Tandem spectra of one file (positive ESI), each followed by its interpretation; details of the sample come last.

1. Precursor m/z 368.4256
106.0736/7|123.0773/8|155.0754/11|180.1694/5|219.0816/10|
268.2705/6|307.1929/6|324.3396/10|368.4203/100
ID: Tentative composition C25H54N+. This scan alone may not settle the call. RT 7.1 min.

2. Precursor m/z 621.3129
171.0076/8|193.0380/12 C3H15O5P2+|195.9715/11|215.1388/10|223.0574/15|
227.0896/9|233.0644/11|250.1826/10|258.1595/9|284.1882/12|
286.1824/100|287.1750/18 C15H28O3P+|288.1908/8|326.1125/9|330.1999/7|
335.1758/8|339.2961/9|360.3110/7|397.0590/7 C17H19O7P2+|399.2399/11|
411.8445/16|449.3732/8 C32H49O+ loss of CH2O6P2|509.1843/9 C25H35O7P2+ loss of C8H16|574.3698/10|618.4825/5|
619.3759/17
ID: Likely formula C33H50O7P2 ([M+H]+, ion C33H51O7P2+). This scan alone may not settle the call. Confidence 0.88. RT 7.2 min.
Candidates for C33H50O7P2 [M+H]+, with the chance of each: 0.11 CC(C)(C)c1ccc(OP2OCC3(CO2)COP(=O)(Oc2ccc(C(C)(C)C)cc2C(C)(C)C)OC3)c(C(C)(C)C)c1; 0.89 not listed

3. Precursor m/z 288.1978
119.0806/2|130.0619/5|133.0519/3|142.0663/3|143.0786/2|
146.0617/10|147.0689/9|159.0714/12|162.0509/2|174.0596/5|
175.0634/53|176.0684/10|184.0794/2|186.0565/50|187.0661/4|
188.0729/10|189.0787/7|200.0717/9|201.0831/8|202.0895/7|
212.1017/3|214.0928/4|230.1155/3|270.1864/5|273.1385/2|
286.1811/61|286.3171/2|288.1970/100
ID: Probably not a sample metabolite as such: magnesium adduct ion, MgC14H29N2ONa+. Confidence 0.58. RT 6.9 min.

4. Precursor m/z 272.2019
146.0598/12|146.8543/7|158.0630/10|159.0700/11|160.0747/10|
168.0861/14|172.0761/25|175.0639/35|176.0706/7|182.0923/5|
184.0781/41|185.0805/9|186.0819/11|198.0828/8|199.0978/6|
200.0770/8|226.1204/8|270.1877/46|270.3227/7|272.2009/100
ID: Likely formula C18H25NO ([M+H]+, ion C18H26NO+). RT 6.7 min.

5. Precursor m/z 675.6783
95.0839/7 C7H11+|97.1045/9|109.1022/8 C8H13+|111.0867/7|123.1205/8|
135.1130/11 C5H15N2O2+|152.1456/8|156.1280/7|167.1369/6|181.1647/10|
191.1773/7|198.1832/12 C12H24NO+|200.0701/6|254.2453/8 C16H32NO+|268.2722/8|
286.1815/15|287.1839/13|288.1923/16|290.1988/6|303.3059/18 C22H39+|
304.3243/9|319.0827/6|321.3164/39 C22H41O+|323.3323/6 C22H43O+|338.3444/100 C22H44NO+|
339.3439/14|340.3530/15|470.7534/7
ID: Composition C44H87N2O2+; not identified further. This scan alone may not settle the call. Confidence 0.94. RT 7.2 min.

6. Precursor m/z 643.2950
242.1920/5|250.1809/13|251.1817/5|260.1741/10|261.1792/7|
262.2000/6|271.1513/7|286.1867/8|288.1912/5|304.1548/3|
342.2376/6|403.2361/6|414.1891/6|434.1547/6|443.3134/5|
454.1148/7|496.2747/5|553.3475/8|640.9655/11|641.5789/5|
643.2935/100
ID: Likely formula C33H50O7P2 ([M+Na]+, ion C33H50NaO7P2+). Another ion of the same compound would help confirm this. Confidence 0.80. RT 7.2 min.

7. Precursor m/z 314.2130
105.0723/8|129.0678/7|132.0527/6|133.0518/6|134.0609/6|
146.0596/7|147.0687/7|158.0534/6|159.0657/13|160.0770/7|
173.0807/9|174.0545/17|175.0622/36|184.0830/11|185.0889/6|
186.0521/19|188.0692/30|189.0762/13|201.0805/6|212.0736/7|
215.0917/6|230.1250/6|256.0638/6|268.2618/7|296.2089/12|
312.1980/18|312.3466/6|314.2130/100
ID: Tentative composition C20H28NO2+. RT 7.4 min.

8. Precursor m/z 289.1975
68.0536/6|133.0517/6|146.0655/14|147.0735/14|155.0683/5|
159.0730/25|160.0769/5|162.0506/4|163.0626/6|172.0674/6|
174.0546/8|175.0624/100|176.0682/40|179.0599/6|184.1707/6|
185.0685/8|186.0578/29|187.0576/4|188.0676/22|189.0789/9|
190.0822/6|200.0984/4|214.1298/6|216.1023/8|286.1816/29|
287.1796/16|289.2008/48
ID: Tentative composition C18H26NO2+. What was isolated is the M+1 isotope of that ion. RT 6.6 min.

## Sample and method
Species: Pseudomonas aeruginosa
Instrument: microTOF LC
Extract: ethyl acetate/methanol
Strain: PA14
Genotype: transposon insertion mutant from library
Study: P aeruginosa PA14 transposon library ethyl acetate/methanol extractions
